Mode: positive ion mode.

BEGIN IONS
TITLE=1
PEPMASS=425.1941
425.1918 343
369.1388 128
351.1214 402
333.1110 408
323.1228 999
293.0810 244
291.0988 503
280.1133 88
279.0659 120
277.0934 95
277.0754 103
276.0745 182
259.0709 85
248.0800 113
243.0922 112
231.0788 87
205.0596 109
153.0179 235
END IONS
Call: Composition C25H29O6+; not identified further. A better scan would help confirm this. Much of the strong signal is not assigned to this ion. RT = 399 s

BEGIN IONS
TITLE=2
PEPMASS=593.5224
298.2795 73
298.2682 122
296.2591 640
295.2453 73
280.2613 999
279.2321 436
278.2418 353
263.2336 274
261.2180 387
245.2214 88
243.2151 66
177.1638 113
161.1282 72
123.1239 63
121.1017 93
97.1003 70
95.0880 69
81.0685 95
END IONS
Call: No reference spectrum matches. Formula: undetermined. By mass alone: 121.1017 C9H13+, 97.1003 C7H13+. RT = 399 s

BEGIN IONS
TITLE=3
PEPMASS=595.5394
298.2744 57 C18H36NO2+
298.2666 43
280.2641 999 C18H34NO+
280.2435 42
263.2373 372 C18H31O+
245.2236 167
198.1858 46 C12H24NO+
170.1481 21
161.1346 110
147.0775 20
142.1255 44
137.1310 87 C10H17+
123.1184 27
121.1026 36
109.1006 43 C8H13+
95.0879 48
END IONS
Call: Tentative composition C36H71N2O4+. (p = 0.65). RT = 399 s

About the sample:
Source given for the study: unidentified soil organisms
Mass spectrometer: TripleTOF 5600
Run details: method: positive mode, TripleTOF 5600; material: soil
Title: Nitrogen deposition soil samples
Keywords: untargeted soil metabolomics
MassIVE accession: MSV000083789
